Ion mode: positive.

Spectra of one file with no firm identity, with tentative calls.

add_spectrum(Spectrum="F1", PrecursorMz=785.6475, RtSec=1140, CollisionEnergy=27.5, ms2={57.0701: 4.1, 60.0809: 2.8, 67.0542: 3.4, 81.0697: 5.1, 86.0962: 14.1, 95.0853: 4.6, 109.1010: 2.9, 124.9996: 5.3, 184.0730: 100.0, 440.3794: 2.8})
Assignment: Small ions: 86.0962 C5H12N+, 81.0697 C6H9+. Formula: undetermined. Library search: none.

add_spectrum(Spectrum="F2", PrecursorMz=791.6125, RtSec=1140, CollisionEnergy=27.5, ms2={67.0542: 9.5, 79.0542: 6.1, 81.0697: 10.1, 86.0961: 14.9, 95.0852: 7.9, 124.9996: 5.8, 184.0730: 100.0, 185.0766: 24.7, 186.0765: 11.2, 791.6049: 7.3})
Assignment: Small ions: 95.0852 C7H11+, 86.0961 C5H12N+, 81.0697 C6H9+, 79.0542 C6H7+, 67.0542 C5H7+. Formula: undetermined. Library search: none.

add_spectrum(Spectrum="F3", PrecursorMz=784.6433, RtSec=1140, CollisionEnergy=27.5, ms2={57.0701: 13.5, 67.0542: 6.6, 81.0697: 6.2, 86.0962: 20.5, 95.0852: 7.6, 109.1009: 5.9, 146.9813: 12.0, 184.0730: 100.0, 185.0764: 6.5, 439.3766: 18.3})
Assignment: Small ions: 109.1009 C8H13+, 95.0852 C7H11+, 86.0962 C5H12N+, 81.0697 C6H9+, 67.0542 C5H7+, 57.0701 C4H9+. Formula: undetermined. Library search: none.
